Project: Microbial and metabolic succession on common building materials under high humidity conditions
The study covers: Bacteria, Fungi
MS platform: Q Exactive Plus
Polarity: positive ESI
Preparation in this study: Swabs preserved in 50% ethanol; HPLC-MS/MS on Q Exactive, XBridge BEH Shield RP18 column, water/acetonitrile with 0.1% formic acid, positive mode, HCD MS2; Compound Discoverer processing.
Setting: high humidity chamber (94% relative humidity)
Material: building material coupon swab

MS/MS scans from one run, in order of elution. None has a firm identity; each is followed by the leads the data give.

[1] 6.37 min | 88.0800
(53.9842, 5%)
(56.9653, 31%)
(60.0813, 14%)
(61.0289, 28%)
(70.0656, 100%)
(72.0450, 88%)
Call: Not annotated.

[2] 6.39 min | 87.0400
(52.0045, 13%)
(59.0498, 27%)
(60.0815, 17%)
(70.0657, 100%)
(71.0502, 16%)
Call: Unassigned.

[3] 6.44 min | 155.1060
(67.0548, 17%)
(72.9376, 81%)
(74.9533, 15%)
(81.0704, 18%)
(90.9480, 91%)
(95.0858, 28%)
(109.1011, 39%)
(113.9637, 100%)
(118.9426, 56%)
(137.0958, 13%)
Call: C9H15O2+; most likely C9H14O2 as [M+H]+. No structure assigned. Some main peaks are unassigned, so the spectrum may be mixed.

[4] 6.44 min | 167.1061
(81.0704, 26%) [C6H9+ (C4H6O2 lost)]
(93.0701, 40%) [C7H9+ (C3H6O2 lost)]
(107.0857, 100%) [C8H11+ (C2H4O2 lost)]
(109.0649, 22%) [C7H9O+ (C3H6O lost)]
(109.1013, 38%) [C8H13+ (C2H2O2 lost)]
(123.0807, 17%) [C8H11O+ (C2H4O lost)]
(123.1168, 48%) [C9H15+ (CO2 lost)]
(128.9510, 35%)
(133.1009, 32%)
(151.1113, 30%)
Call: C10H15O2+; most likely C10H14O2 as [M+H]+. No structure assigned. Estimated probability 0.76.
Ranked candidates for C10H14O2 [M+H]+: Nepetalactone, CC1=COC(=O)C2C(C)CCC12, p=0.07 | Wine lactone, CC1=CC2OC(=O)C(C)C2CC1, p=0.04 | something else, p=0.89

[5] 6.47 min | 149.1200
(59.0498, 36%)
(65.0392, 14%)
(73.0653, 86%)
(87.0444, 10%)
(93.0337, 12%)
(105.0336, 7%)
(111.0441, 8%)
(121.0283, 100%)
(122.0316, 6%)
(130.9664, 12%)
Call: No confident match or formula.

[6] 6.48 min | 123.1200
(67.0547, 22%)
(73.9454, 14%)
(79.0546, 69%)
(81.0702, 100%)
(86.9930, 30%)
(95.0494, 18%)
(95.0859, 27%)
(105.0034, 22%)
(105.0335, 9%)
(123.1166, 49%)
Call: Unassigned.

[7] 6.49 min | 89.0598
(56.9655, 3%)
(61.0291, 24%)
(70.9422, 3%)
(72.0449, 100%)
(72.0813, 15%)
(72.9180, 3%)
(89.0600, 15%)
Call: Ion formula C4H9O2+; adduct and structure open. A better scan would help confirm this. Some main peaks are unassigned, so the spectrum may be mixed.

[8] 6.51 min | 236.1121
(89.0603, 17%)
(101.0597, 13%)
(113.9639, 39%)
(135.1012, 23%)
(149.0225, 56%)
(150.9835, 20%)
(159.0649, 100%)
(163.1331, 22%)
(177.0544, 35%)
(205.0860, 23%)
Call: C9H18NO6+; most likely C9H14O6 as [M+NH4]+. No structure assigned. Some main peaks are unassigned, so the spectrum may be mixed.

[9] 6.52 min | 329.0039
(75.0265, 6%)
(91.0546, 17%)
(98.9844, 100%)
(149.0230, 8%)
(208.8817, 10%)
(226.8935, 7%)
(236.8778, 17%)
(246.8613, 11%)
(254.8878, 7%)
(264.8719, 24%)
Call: Likely inorganic or metal-containing ion. Estimated probability 0.80.

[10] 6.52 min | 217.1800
(57.0704, 7%) [C4H9+ (C8H16O3 lost)]
(69.0704, 100%) [C5H9+ (C7H16O3 lost)]
(83.0495, 10%) [C5H7O+ (C7H18O2 lost)]
(89.0600, 14%)
(111.0441, 37%)
(111.1169, 76%) [C8H15+ (C4H10O3 lost)]
(129.1271, 8%) [C8H17O+ (C4H8O2 lost)]
(155.0698, 55%)
(173.0805, 63%)
(176.9843, 18%)
Call: C12H25O3+; most likely C12H24O3 as [M+H]+. No structure assigned. Estimated probability 0.78.
Ranked candidates for C12H24O3 [M+H]+: CC(C)C(=O)OCC(C)(C)C(O)C(C)C, p=0.27 | (1-hydroxy-2,2,4-trimethylpentan-3-yl) 2-methylpropanoate, CC(C)C(=O)OC(C(C)C)C(C)(C)CO, p=0.05 | 3-hydroxy-2,4,4-trimethylpentyl 2-methylpropanoate, CC(C)C(=O)OCC(C)C(O)C(C)(C)C, p=0.03 | something else, p=0.65

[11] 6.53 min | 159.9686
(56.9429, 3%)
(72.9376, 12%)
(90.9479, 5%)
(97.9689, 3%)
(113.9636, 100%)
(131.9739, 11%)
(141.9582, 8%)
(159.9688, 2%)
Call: Likely inorganic or metal-containing ion. Estimated probability 0.80.

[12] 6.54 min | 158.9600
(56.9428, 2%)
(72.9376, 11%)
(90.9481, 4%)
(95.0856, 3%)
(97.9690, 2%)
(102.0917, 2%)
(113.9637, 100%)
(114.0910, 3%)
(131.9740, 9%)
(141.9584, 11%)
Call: Likely inorganic or metal-containing ion. Estimated probability 0.80.

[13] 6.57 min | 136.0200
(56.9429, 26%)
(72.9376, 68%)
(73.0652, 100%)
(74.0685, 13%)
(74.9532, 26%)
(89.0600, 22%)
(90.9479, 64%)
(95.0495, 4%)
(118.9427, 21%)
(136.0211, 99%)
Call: Not annotated.

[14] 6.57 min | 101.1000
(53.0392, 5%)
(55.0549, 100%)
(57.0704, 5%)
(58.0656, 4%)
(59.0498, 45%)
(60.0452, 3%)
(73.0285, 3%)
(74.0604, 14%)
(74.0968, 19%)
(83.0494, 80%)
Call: No confident match or formula.

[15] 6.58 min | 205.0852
(57.0704, 8%) [C4H9+ (C8H4O3 lost)]
(87.0444, 17%) [C4H7O2+ (C8H6O lost)]
(96.9613, 3%)
(109.1010, 2%)
(113.9637, 9%)
(128.9507, 3%)
(135.9453, 8%)
(141.9582, 6%)
(149.0229, 100%) [C8H5O3+ (C4H8 lost)]
(163.9398, 23%)
Call: Tentatively Monobutyl phthalate, CCCCOC(=O)c1ccccc1C(=O)O or a related isomer (C12H14O4, [M+H-H2O]+). Estimated probability 0.66.
Ranked candidates for C12H14O4 [M+H-H2O]+: Monobutyl phthalate, CCCCOC(=O)c1ccccc1C(=O)O, p=0.30 | something else, p=0.70

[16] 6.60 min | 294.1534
(105.0183, 6%) [C3H5O4+ (C9H19NO3 lost)]
(115.0390, 16%) [C5H7O3+ (C7H17NO4 lost)]
(129.0181, 17%) [C5H5O4+ (C7H19NO3 lost)]
(133.0495, 8%) [C5H9O4+ (C7H15NO3 lost)]
(157.0492, 100%) [C7H9O4+ (C5H15NO3 lost)]
(158.0529, 5%)
(171.1375, 2%)
Call: [M+NH4]+ of C12H20O7, probably Triethyl citrate, CCOC(=O)CC(O)(CC(=O)OCC)C(=O)OCC. Estimated probability 0.88.
Ranked candidates for C12H20O7 [M+NH4]+: Triethyl citrate, CCOC(=O)CC(O)(CC(=O)OCC)C(=O)OCC, p=0.88 | something else, p=0.12

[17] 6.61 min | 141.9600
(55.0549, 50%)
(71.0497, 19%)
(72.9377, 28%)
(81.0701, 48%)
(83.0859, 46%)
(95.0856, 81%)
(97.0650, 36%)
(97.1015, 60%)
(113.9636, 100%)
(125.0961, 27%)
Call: No confident match or formula.

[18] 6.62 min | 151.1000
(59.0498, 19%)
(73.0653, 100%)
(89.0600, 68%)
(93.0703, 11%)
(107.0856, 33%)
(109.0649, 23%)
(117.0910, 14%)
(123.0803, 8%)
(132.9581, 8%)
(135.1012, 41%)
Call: By mass alone: 107.0856 C8H11+, 93.0703 C7H9+.

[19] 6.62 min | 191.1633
(57.0704, 17%) [C4H9+ (C6H14O3 lost)]
(59.0498, 100%) [C3H7O+ (C7H16O2 lost)]
(101.0598, 19%) [C5H9O2+ (C5H14O lost)]
(119.0491, 45%)
(135.1164, 10%)
(145.1009, 10%)
(149.9609, 22%)
(150.0259, 14%)
(154.9666, 10%)
(174.0549, 23%)
Call: C10H23O3+; most likely C10H22O3 as [M+H]+. No structure assigned. Estimated probability 0.85.
Ranked candidates for C10H22O3 [M+H]+: 1-(1-butoxypropan-2-yloxy)propan-2-ol, CCCCOCC(C)OCC(C)O, p=0.20 | 2-(2-butoxypropoxy)propan-1-ol, CCCCOC(C)COC(C)CO, p=0.03 | something else, p=0.77

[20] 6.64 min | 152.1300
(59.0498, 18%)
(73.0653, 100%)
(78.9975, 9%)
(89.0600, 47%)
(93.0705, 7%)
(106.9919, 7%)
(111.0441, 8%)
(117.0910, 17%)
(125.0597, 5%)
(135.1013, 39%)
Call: By mass alone: 93.0705 C7H9+.

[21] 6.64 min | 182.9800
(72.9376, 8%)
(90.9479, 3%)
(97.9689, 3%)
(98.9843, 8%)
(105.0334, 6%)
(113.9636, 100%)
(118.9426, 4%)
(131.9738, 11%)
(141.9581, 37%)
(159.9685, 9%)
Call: Likely inorganic or metal-containing ion. Estimated probability 0.80.

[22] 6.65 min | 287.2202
(69.0704, 48%) [C5H9+]
(91.0546, 5%) [C7H7+ (C9H24O4 lost)]
(95.0493, 10%) [C6H7O+ (C10H24O3 lost)]
(98.9844, 6%)
(107.0490, 26%) [C7H7O+ (C9H24O3 lost)]
(111.1166, 39%) [C8H15+ (C8H16O4 lost)]
(119.0853, 100%) [C9H11+ (C7H20O4 lost)]
(135.0797, 24%) [C9H11O+ (C7H20O3 lost)]
(207.0308, 5%)
(263.7606, 3%)
Call: [M+H]+ of C16H30O4, probably 2,2,4-Trimethyl-1,3-pentadienol diisobutyrate, CC(C)C(=O)OCC(C)(C)C(OC(=O)C(C)C)C(C)C. Estimated probability 0.81.
Ranked candidates for C16H30O4 [M+H]+: 2,2,4-Trimethyl-1,3-pentadienol diisobutyrate, CC(C)C(=O)OCC(C)(C)C(OC(=O)C(C)C)C(C)C, p=0.81 | something else, p=0.19

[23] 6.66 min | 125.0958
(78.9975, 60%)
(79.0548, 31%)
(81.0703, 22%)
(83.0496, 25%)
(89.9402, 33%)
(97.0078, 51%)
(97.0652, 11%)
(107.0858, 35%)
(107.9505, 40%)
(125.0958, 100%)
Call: Ion formula C8H13O+; adduct and structure open. A better scan would help confirm this.

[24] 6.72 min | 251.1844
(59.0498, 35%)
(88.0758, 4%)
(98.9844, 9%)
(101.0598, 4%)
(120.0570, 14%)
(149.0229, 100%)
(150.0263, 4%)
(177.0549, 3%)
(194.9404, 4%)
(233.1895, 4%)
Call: Ion formula probably C12H27O5+. The call may need more than this one scan. Some main peaks are unassigned, so the spectrum may be mixed.

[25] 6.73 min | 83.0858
(53.3387, 13%)
(53.5070, 13%)
(53.5749, 10%)
(55.0548, 100%) [C4H7+ (C2H4 lost)]
(56.7924, 12%)
(58.1185, 11%)
(75.6466, 12%)
Call: Ion formula C6H11+; adduct and structure open. A better scan would help confirm this. Estimated probability 0.98.
Ranked candidates for C6H12O [M+H-H2O]+: 3-Hexen-1-ol, CCC=CCCO, p=0.33 | 1-hexen-3-ol, C=CC(O)CCC, p=0.07 | Cyclohexanol, OC1CCCCC1, p=0.06 | something else, p=0.54

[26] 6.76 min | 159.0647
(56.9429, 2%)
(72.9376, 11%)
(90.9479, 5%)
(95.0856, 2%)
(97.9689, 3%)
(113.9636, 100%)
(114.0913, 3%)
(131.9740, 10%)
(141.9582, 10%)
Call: Likely inorganic or metal-containing ion. Estimated probability 0.80.

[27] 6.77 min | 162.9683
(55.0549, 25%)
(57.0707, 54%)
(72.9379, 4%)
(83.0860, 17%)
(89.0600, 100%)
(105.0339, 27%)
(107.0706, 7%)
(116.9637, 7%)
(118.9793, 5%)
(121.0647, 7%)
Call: Unassigned.

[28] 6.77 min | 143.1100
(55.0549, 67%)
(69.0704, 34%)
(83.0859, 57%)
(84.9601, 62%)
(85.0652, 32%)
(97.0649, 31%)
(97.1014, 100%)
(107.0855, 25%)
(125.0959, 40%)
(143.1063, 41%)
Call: Unassigned.

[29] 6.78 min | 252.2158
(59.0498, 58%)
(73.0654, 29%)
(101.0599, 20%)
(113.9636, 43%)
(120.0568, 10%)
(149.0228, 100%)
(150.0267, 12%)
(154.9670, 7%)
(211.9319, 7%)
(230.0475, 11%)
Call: Unassigned.

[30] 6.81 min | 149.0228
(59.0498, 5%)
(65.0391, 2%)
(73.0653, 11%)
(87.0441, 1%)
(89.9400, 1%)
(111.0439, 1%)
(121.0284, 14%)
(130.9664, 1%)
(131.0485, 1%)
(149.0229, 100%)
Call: Ion formula C8H5O3+; adduct and structure open. A better scan would help confirm this.

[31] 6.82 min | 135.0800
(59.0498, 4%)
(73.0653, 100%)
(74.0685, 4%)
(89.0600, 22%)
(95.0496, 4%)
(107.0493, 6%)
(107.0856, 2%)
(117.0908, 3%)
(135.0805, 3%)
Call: Ion formula C9H11O+; adduct and structure open.

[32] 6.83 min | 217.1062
(69.0704, 100%) [C5H9+ (C5H8O5 lost)]
(83.0496, 8%) [C5H7O+ (C5H10O4 lost)]
(89.0600, 18%) [C4H9O2+ (C6H8O3 lost)]
(101.0599, 9%) [C5H9O2+ (C5H8O3 lost)]
(111.0441, 24%) [C6H7O2+ (C4H10O3 lost)]
(111.1169, 59%) [C8H15+ (C2H2O5 lost)]
(155.0698, 53%) [C8H11O3+ (C2H6O2 lost)]
(173.0804, 53%) [C8H13O4+ (C2H4O lost)]
(176.9837, 13%)
(217.1062, 35%) [C10H17O5+ precursor]
Call: C10H17O5+; most likely C10H16O5 as [M+H]+. No structure assigned. Estimated probability 0.88.
Ranked candidates: Lactone G (AA-DEG), O=C1CCCCC(=O)OCCOCCO1 as [M+H]+, p=0.30 | bis(2-hydroxyethyl) hexanedioate, O=C(CCCCC(=O)OCCO)OCCO as [M+H-H2O]+, p=0.10 | 6-[2-(2-hydroxyethoxy)ethoxy]-6-oxohexanoic acid, O=C(O)CCCCC(=O)OCCOCCO as [M+H-H2O]+, p=0.03 | something else, p=0.57

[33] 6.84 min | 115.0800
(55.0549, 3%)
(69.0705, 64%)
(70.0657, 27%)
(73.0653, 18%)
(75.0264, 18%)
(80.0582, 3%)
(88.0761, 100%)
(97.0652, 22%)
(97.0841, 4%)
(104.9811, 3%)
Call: Unknown.

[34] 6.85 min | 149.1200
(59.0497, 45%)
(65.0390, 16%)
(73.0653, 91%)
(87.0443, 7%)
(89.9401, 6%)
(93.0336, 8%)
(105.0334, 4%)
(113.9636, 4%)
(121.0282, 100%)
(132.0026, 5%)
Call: Unassigned.
